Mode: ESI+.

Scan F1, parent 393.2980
- 69.0168:3.4
- 69.0702:7.0 (C5H9+)
- 83.0858:3.9 (C6H11+)
- 91.8877:4.2
- 95.0857:8.0 (C7H11+)
- 97.1016:3.6 (C7H13+)
- 109.1013:17.7 (C8H13+)
- 110.1047:3.2
- 111.1166:3.5 (C8H15+)
- 123.1170:9.5 (C9H15+)
- 149.0239:10.6
- 150.0272:10.0
- 151.0285:4.9
- 151.1491:6.8 (C11H19+)
- 224.8992:3.7
- 393.2983:100.0 (precursor)
Annotation?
[M+Na]+ of C22H42O4, probably Di(2-ethylhexyl) adipate, CCCCC(CC)COC(=O)CCCCC(=O)OCC(CC)CCCC. Another ion of the same compound would help confirm this. Eluted at 11.7 min.

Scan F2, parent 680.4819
- 57.0705:48.6 (C4H9+)
- 59.9922:5.1
- 164.9426:5.0
- 288.1071:5.6
- 288.2848:6.5
- 327.0778:15.6 (C18H16O4P+)
- 383.1421:42.9 (C22H24O4P+)
- 439.2036:59.6 (C26H32O4P+)
- 495.2665:100.0 (C30H40O4P+)
- 551.3311:48.2 (C34H48O4P+)
- 607.3934:31.0 (C38H56O4P+)
- 663.4595:11.6
Best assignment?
[M+NH4]+ of C42H63O4P, probably Tris(2,4-di-tert-butylphenyl)phosphate, CC(C)(C)c1ccc(OP(=O)(Oc2ccc(C(C)(C)C)cc2C(C)(C)C)Oc2ccc(C(C)(C)C)cc2C(C)(C)C)c(C(C)(C)C)c1. Eluted at 13.4 min.
Chance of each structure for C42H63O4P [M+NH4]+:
Tris(2,4-di-tert-butylphenyl)phosphate, CC(C)(C)c1ccc(OP(=O)(Oc2ccc(C(C)(C)C)cc2C(C)(C)C)Oc2ccc(C(C)(C)C)cc2C(C)(C)C)c(C(C)(C)C)c1 (0.83)
not listed (0.17)

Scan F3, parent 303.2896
- 57.0705:69.3 (C4H9+)
- 59.0497:3.5
- 71.0860:58.7 (C5H11+)
- 73.0289:14.3 (C3H5O2+)
- 83.0857:5.1 (C6H11+)
- 85.1014:37.2 (C6H13+)
- 85.8854:3.3
- 89.0599:100.0
- 91.8901:10.2
- 107.0705:69.5 (C4H11O3+)
- 135.0275:3.0
- 194.1400:3.3
Identity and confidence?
[M+H]+ of C18H38O3; a weak lead is 2-(2-tetradecoxyethoxy)ethanol, CCCCCCCCCCCCCCOCCOCCO or something close to it. Eluted at 11.1 min.
Chance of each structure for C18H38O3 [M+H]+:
2-(2-tetradecoxyethoxy)ethanol, CCCCCCCCCCCCCCOCCOCCO (0.57)
not listed (0.43)

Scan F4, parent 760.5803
- 55.0551:4.9 (C4H7+)
- 57.0705:26.3 (C4H9+)
- 69.0705:4.4 (C5H9+)
- 71.0860:23.4 (C5H11+)
- 73.0655:12.2 (C4H9O+)
- 83.0861:8.8 (C6H11+)
- 85.1018:13.2 (C6H13+)
- 87.0446:10.2 (C4H7O2+)
- 89.0599:100.0 (C4H9O2+)
- 91.8901:4.9
- 97.1018:3.4
- 117.0914:7.0 (C6H13O2+)
- 133.0862:46.0 (C6H13O3+)
- 164.0842:3.0
- 177.1131:11.0 (C8H17O4+)
- 206.1119:3.4
- 639.2689:3.6
- 730.5597:3.7
Identity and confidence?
[M+NH4]+ of C38H78O13; a weak lead is CCCCCCCCCCCCCCOCCOCCOCCOCCOCCOCCOCCOCCOCCOCCOCCOCCO or something close to it. Eluted at 10.9 min.
Chance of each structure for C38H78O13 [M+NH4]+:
CCCCCCCCCCCCCCOCCOCCOCCOCCOCCOCCOCCOCCOCCOCCOCCOCCO (0.52)
not listed (0.48)

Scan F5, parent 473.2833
- 57.0705:32.1 (C4H9+)
- 98.9990:5.4
- 104.9966:4.8
- 215.0333:6.8
- 251.0473:16.6 (C12H12O4P+)
- 263.0484:50.1 (C13H12O4P+)
- 286.1407:6.9
- 297.7781:7.2
- 305.0942:54.8 (C16H18O4P+)
- 307.1088:10.5 (C16H20O4P+)
- 319.1113:6.4 (C17H20O4P+)
- 361.1571:75.6 (C20H26O4P+)
- 417.2198:100.0 (C24H34O4P+)
- 445.3606:6.1
- 447.6772:7.3
- 473.2826:10.4 (precursor)
What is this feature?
Likely formula C28H41O4P ([M+H]+, ion C28H42O4P+). Eluted at 11.5 min.
Chance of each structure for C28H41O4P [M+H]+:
CC(C)(C)c1cc2c(c(C(C)(C)C)c1)OP(=O)(O)Oc1c-2cc(C(C)(C)C)cc1C(C)(C)C (0.19)
CC(C)c1cc(C(C)(C)C)cc2c1OP(=O)(O)Oc1c(cc(C(C)(C)C)cc1C(C)(C)C)C2 (in silico) (0.03)
not listed (0.78)

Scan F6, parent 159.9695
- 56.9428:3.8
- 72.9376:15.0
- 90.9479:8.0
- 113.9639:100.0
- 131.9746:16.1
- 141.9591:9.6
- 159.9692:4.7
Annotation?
Reads as inorganic or metal-containing ion. Eluted at 15.6 min.

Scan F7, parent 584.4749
- 57.0705:29.6 (C4H9+)
- 69.0703:3.5
- 71.0860:28.1 (C5H11+)
- 73.0652:9.0 (C4H9O+)
- 83.0858:3.9
- 85.1014:15.7 (C6H13+)
- 87.0444:4.8 (C4H7O2+)
- 89.0600:100.0 (C4H9O2+)
- 97.1018:4.9 (C7H13+)
- 111.1171:3.4
- 117.0913:5.6 (C6H13O2+)
- 133.0862:52.1 (C6H13O3+)
- 177.1127:11.5 (C8H17O4+)
- 285.2814:4.2
What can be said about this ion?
[M+NH4]+ of C30H62O9; a weak lead is CCCCCCCCCCCCCCOCCOCCOCCOCCOCCOCCOCCOCCO or something close to it. Eluted at 11.0 min.
Chance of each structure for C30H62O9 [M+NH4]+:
CCCCCCCCCCCCCCOCCOCCOCCOCCOCCOCCOCCOCCO (0.46)
not listed (0.54)

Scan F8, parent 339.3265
- 55.0550:15.9 (C4H7+)
- 57.0706:32.4 (C4H9+)
- 69.0703:100.0 (C5H9+)
- 71.0862:25.8 (C5H11+)
- 81.0704:36.4 (C6H9+)
- 83.0858:60.9 (C6H11+)
- 85.1018:16.9 (C6H13+)
- 95.0857:77.3 (C7H11+)
- 97.1014:64.0 (C7H13+)
- 107.0860:13.5 (C8H11+)
- 109.1015:73.3 (C8H13+)
- 111.1172:45.3 (C8H15+)
- 121.1020:19.3 (C9H13+)
- 123.1170:45.0 (C9H15+)
- 135.1175:28.0 (C10H15+)
- 137.1327:28.7 (C10H17+)
- 149.1334:22.5 (C11H17+)
- 151.1490:18.0 (C11H19+)
- 163.1493:20.2 (C12H19+)
- 177.1647:16.7 (C13H21+)
- 191.1798:13.9
- 339.3285:16.6 (precursor)
Which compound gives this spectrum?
[M+H-H2O]+ of C22H44O3; a weak lead is 8-hydroxydocosanoic acid, CCCCCCCCCCCCCCC(O)CCCCCCC(=O)O or something close to it. Likely class: Fatty Acyls. Eluted at 11.3 min.

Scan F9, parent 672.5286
- 57.0705:23.6 (C4H9+)
- 69.0703:4.9 (C5H9+)
- 71.0859:22.8 (C5H11+)
- 73.0652:9.4 (C4H9O+)
- 83.0857:5.7 (C6H11+)
- 85.1014:18.6 (C6H13+)
- 87.0442:7.3 (C4H7O2+)
- 89.0599:100.0 (C4H9O2+)
- 97.1014:5.1 (C7H13+)
- 117.0910:5.7 (C6H13O2+)
- 133.0862:45.2 (C6H13O3+)
- 177.1125:9.5 (C8H17O4+)
- 285.2807:3.1
What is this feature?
[M+NH4]+ of C34H70O11; a weak lead is CCCCCCCCCCCCCCOCCOCCOCCOCCOCCOCCOCCOCCOCCOCCO or something close to it. Likely class: Organooxygen compounds. Eluted at 11.0 min.
Chance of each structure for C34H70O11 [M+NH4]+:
CCCCCCCCCCCCCCOCCOCCOCCOCCOCCOCCOCCOCCOCCOCCO (0.60)
not listed (0.40)

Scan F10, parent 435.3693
- 57.0705:22.6 (C4H9+)
- 69.0704:7.4 (C5H9+)
- 71.0860:24.1 (C5H11+)
- 73.0651:3.8
- 83.0857:4.9 (C6H11+)
- 85.1014:18.2 (C6H13+)
- 89.0599:100.0
- 97.1014:4.7 (C7H13+)
- 109.1015:3.7
- 133.0862:42.6
- 177.1125:6.2
- 239.1491:11.7 (C10H23O6+)
Annotation?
[M+H]+ of C24H50O6; a weak lead is CCCCCCCCCCCCCCOCCOCCOCCOCCOCCO or something close to it. Eluted at 11.1 min.
Chance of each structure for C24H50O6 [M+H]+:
CCCCCCCCCCCCCCOCCOCCOCCOCCOCCO (0.53)
not listed (0.47)

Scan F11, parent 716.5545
- 57.0705:25.2 (C4H9+)
- 69.0704:4.2 (C5H9+)
- 71.0860:25.0 (C5H11+)
- 73.0652:9.0 (C4H9O+)
- 83.0859:3.0
- 85.1014:16.6 (C6H13+)
- 87.0442:8.0 (C4H7O2+)
- 89.0599:100.0 (C4H9O2+)
- 91.8887:3.1
- 109.1016:3.1
- 117.0913:6.3 (C6H13O2+)
- 133.0862:41.4 (C6H13O3+)
- 177.1123:10.9 (C8H17O4+)
- 285.2794:4.1 (C18H37O2+)
- 494.4489:3.0
Identity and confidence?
[M+NH4]+ of C36H74O12; a weak lead is CCCCCCCCCCCCCCOCCOCCOCCOCCOCCOCCOCCOCCOCCOCCOCCO or something close to it. Eluted at 10.9 min.
Chance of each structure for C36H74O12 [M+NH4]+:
CCCCCCCCCCCCCCOCCOCCOCCOCCOCCOCCOCCOCCOCCOCCOCCO (0.57)
not listed (0.43)

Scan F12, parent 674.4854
- 55.0548:16.5 (C4H7+)
- 57.0704:11.0 (C4H9+)
- 67.0548:14.1 (C5H7+)
- 69.0704:11.5 (C5H9+)
- 81.0702:8.8 (C6H9+)
- 83.0858:59.8 (C6H11+)
- 95.0855:16.8 (C7H11+)
- 97.1015:37.8 (C7H13+)
- 109.1014:13.9 (C8H13+)
- 111.0807:27.8 (C7H11O+)
- 125.0963:49.0 (C8H13O+)
- 139.0755:9.3 (C8H11O2+)
- 157.0865:20.3 (C8H13O3+)
- 171.1019:14.1 (C9H15O3+)
- 175.0970:28.9 (C8H15O4+)
- 189.1128:24.6 (C9H17O4+)
- 213.1127:100.0 (C11H17O4+)
- 227.1286:95.0 (C12H19O4+)
- 383.2079:39.2
- 401.2174:39.7 (C20H33O8+)
- 469.3521:12.5 (C27H49O6+)
- 483.3692:16.5 (C28H51O6+)
Which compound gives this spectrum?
Tentative composition C36H68NO10+. Eluted at 11.5 min.

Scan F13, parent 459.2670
- 57.0704:10.8 (C4H9+)
- 291.0785:46.8 (C15H16O4P+)
- 347.1419:46.4 (C19H24O4P+)
- 403.2044:100.0 (C23H32O4P+)
- 459.2667:11.6 (precursor)
Identity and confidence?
Tentative composition C27H40O4P+. Eluted at 11.4 min.

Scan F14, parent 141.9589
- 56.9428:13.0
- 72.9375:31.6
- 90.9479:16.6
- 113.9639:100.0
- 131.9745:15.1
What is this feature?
Reads as inorganic or metal-containing ion. Eluted at 15.8 min.

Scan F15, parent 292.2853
- 57.0705:33.4 (C4H9+)
- 71.0859:30.8 (C5H11+)
- 85.1014:23.4 (C6H13+)
- 89.0599:95.0
- 107.0705:100.0 (C4H11O3+)
- 275.2586:25.1 (C16H35O3+)
Which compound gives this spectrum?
[M+NH4]+ of C16H34O3; a weak lead is 2-(2-dodecoxyethoxy)ethanol, CCCCCCCCCCCCOCCOCCO or something close to it. Likely class: Organooxygen compounds. Eluted at 10.6 min.
Chance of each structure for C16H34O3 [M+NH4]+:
2-(2-dodecoxyethoxy)ethanol, CCCCCCCCCCCCOCCOCCO (0.52)
2-[2-(10-methylundecoxy)ethoxy]ethanol, CC(C)CCCCCCCCCOCCOCCO (0.04)
2-[2-(9-methylundecoxy)ethoxy]ethanol, CCC(C)CCCCCCCCOCCOCCO (0.03)
not listed (0.41)

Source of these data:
Source given for the study: AH 48
Instrument: Q Exactive
Study: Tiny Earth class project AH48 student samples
